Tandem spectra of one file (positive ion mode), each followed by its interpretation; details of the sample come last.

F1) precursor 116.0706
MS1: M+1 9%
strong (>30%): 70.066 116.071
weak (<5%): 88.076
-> Ion C5H10NO2+, likely [M+H]+ of C5H9NO2; structure open. Likely class: Carboxylic acids and derivatives. Confidence 0.88. Observed at 411 s. CE 35.
Peak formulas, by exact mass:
m/z 70.066 C4H8N+ loss of CH2O2
m/z 116.071 precursor
Possible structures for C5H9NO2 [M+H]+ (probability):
Proline, O=C(O)C1CCCN1, p=0.46
not listed, p=0.54

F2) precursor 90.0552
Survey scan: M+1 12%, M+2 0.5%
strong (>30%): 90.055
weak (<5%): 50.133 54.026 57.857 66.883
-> Composition C3H8NO2+; not identified further. A better scan would help confirm this. Observed at 429 s. CE 35.

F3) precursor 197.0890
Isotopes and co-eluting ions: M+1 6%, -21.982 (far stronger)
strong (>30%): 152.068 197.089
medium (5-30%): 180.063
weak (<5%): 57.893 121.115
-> Ion C7H14N2NaO3+, likely [M+Na]+ of C7H14N2O3; structure open. Likely class: Carboxylic acids and derivatives. A better scan would help confirm this. Confidence 0.87. Observed at 382 s. CE 35.
Peak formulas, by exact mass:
m/z 152.068 C6H11NNaO2+ loss of CH3NO
m/z 180.063 C7H11NNaO3+ loss of NH3
m/z 197.089 precursor
Possible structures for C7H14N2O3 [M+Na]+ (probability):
N-epsilon-Formyl-L-lysine, NC(CCCCNC=O)C(=O)O, p=0.16
not listed, p=0.84

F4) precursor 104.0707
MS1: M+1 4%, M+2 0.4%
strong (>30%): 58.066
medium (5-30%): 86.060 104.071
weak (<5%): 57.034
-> Likely 3-aminoisobutanoic acid, CC(CN)C(=O)O (C4H9NO2, [M+H]+). Confidence 0.70. Observed at 395 s. CE 35.
Peak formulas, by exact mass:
m/z 58.066 C3H8N+ loss of CH2O2
m/z 86.060 C4H8NO+ loss of H2O
m/z 104.071 precursor
Possible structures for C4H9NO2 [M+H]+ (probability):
3-aminoisobutanoic acid, CC(CN)C(=O)O, p=0.70
not listed, p=0.30

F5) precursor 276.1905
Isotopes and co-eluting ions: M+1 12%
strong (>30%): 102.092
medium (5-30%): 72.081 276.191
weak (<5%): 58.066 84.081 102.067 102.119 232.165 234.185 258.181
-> Ion C12H26N3O4+, likely [M+H]+ of C12H25N3O4; structure open. Likely class: Carboxylic acids and derivatives. Confidence 0.72. Observed at 411 s. CE 35.
Peak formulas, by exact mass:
m/z 72.081 C4H10N+
m/z 102.092 C5H12NO+ loss of C7H14N2O3
m/z 276.191 precursor

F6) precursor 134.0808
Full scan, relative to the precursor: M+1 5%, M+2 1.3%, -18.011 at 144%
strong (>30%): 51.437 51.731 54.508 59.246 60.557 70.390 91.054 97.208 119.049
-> Composition C5H12NO3+; not identified further. A better scan would help confirm this. Some main peaks are unassigned, so the spectrum may be mixed. Observed at 405 s. CE 35.

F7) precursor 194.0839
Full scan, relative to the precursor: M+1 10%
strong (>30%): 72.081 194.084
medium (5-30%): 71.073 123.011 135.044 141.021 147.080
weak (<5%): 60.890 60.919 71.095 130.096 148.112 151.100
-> Ion formula probably C7H16NO3S+. Confidence 0.77. Observed at 420 s. CE 35.
Peak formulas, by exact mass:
m/z 72.081 C4H10N+ loss of C3H6O3S
m/z 123.011 C3H7O3S+ loss of C4H9N
m/z 194.084 precursor

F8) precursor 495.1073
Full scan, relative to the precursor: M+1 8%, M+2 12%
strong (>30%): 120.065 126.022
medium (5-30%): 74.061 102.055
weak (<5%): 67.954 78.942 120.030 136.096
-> By mass alone: 120.065 C4H10NO3+, 102.055 C4H8NO2+, 74.061 C3H8NO+. Candidate ion formulas, none certain: C17H23N2O15+ (92% of fragment height). Observed at 421 s. CE 40.

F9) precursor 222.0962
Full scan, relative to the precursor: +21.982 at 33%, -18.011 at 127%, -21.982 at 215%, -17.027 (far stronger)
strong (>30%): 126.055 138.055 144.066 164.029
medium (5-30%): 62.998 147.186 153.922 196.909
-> Tentatively N-acetylglucosamine, CC(=O)NC1C(O)OC(CO)C(O)C1O or a related isomer (C8H15NO6, [M+H]+). Likely class: Organooxygen compounds. Confidence 0.62. Observed at 398 s. CE 35.
Peak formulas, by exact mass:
m/z 126.055 C6H8NO2+ loss of C2H8O4
m/z 138.055 C7H8NO2+ loss of CH8O4
m/z 144.066 C6H10NO3+ loss of C2H6O3
Possible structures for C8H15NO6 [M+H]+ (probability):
N-acetylglucosamine, CC(=O)NC1C(O)OC(CO)C(O)C1O, p=0.23
N-Acetyl-D-Mannosamine, CC(=O)NC(C=O)C(O)C(O)C(O)CO, p=0.10
CN(C=O)C1C(O)OC(CO)C(O)C1O, p=0.04
not listed, p=0.63

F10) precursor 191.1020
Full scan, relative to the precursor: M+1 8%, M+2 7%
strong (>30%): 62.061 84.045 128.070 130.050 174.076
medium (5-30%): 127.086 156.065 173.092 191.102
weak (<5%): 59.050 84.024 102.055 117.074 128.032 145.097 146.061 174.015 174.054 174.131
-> [M+H]+ of C7H14N2O4; best candidate, uncertain: n5-(2-hydroxyethyl)-l-glutamine, NC(CCC(=O)NCCO)C(=O)O. Likely class: Carboxylic acids and derivatives. Confidence 0.65. Observed at 402 s. CE 35.
Peak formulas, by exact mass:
m/z 62.061 C2H8NO+ loss of C5H7NO3
m/z 84.045 C4H6NO+ loss of C3H9NO3
m/z 127.086 C6H11N2O+ loss of CH2O2 + H2O
m/z 128.070 C6H10NO2+ loss of CH5NO2
m/z 130.050 C5H8NO3+ loss of C2H7NO
m/z 156.065 C7H10NO3+ loss of H2O + NH3
m/z 173.092 C7H13N2O3+ loss of H2O
m/z 174.076 C7H12NO4+ loss of NH3
m/z 191.102 precursor
Possible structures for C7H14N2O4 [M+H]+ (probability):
n5-(2-hydroxyethyl)-l-glutamine, NC(CCC(=O)NCCO)C(=O)O, p=0.65
2-amino-5-(2-aminoethoxy)-5-oxopentanoic acid, NCCOC(=O)CCC(N)C(=O)O, p=0.12
not listed, p=0.23

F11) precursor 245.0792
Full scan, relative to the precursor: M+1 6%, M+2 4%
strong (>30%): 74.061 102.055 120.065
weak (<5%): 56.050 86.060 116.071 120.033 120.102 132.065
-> By mass alone: 120.065 C4H10NO3+, 102.055 C4H8NO2+, 74.061 C3H8NO+. Candidate ion formulas, none certain: C6H17N2O6S+ (96% of fragment height); C8H14N4O3P+ (100% of fragment height). Observed at 414 s. CE 35.

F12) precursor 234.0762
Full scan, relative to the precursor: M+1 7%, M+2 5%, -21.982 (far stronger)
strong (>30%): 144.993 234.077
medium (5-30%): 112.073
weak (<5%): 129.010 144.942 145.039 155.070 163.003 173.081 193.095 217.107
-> Ion C7H17NNaO4S+, likely [M+Na]+ of C7H17NO4S; structure open. Confidence 0.87. Observed at 405 s. CE 35.
Peak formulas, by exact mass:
m/z 112.073 C4H11NNaO+ loss of C3H6O3S
m/z 144.993 C3H6NaO3S+ loss of C4H11NO
m/z 234.077 precursor
Possible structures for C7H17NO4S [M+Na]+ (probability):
C[N+](C)(CCO)CCCS(=O)(=O)[O-], p=0.32
not listed, p=0.68

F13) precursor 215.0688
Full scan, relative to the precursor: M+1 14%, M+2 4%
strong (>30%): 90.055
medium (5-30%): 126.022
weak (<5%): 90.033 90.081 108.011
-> By mass alone: 90.055 C3H8NO2+. Candidate ion formulas, none certain: C5H15N2O5S+ (86% of fragment height). Observed at 429 s. CE 35.

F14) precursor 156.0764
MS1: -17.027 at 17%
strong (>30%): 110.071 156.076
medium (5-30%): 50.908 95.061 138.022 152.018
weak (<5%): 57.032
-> Ion C6H10N3O2+, likely [M+H]+ of C6H9N3O2; structure open. Confidence 0.81. Observed at 385 s. CE 35.
Peak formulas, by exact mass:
m/z 95.061 C5H7N2+ loss of CH3NO2
m/z 110.071 C5H8N3+ loss of CH2O2
m/z 156.076 precursor
Possible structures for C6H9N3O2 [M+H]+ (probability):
histidine, NC(Cc1c[nH]cn1)C(=O)O, p=0.48
Cc1ncc(N)n1CC(=O)O (in silico), p=0.05
2-amino-1,3-diazabicyclo[3.2.0]hept-2-ene-7-carboxylic acid, NC1=NCC2CC(C(=O)O)N12, p=0.04
not listed, p=0.43

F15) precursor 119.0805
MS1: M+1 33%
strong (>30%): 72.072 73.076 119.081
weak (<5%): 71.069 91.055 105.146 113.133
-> Neutral losses: CH2O2 to 73.076. By mass alone: 73.076 C3H9N2+. Observed at 379 s. CE 35.

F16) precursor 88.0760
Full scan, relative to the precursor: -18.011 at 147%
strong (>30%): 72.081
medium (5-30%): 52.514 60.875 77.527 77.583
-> Composition C4H10NO+; not identified further. A better scan would help confirm this. Observed at 386 s. CE 35.

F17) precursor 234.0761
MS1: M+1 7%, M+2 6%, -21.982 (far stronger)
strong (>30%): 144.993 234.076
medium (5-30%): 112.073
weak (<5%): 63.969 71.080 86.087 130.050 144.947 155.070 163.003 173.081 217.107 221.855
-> [M+Na]+ of C7H17NO4S; best candidate, uncertain: C[N+](C)(CCO)CCCS(=O)(=O)[O-]. Likely class: Organic sulfonic acids and derivatives. Confidence 0.58. Observed at 379 s. CE 35.
Peak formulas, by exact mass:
m/z 112.073 C4H11NNaO+ loss of C3H6O3S
m/z 144.993 C3H6NaO3S+ loss of C4H11NO
m/z 234.076 precursor
Possible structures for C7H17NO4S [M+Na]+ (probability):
C[N+](C)(CCO)CCCS(=O)(=O)[O-], p=0.58
not listed, p=0.42

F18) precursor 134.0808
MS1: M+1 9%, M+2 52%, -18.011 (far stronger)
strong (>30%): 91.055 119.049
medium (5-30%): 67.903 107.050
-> Ion formula probably C5H12NO3+. Some main peaks are unassigned, so the spectrum may be mixed. Observed at 382 s. CE 35.

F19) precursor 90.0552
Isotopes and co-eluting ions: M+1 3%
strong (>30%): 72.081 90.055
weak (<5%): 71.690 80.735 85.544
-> Ion formula probably C3H8NO2+. A better scan would help confirm this. Observed at 408 s. CE 35.

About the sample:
Organism or sample type: Mus musculus
Mass spectrometer: Thermo Q Exactive Orbitrap
Preparation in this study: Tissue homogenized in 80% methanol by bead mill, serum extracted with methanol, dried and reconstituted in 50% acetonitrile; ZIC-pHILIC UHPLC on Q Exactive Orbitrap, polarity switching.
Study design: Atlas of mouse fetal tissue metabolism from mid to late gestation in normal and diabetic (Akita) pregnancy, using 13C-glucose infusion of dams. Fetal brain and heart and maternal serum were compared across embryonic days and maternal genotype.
Run details: treatment: 13C-glucose infusion of dam for 3 hours; health: normal pregnancy (euglycemic); material: fetal brain; genotype: wild type dam; time: embryonic day 18
Data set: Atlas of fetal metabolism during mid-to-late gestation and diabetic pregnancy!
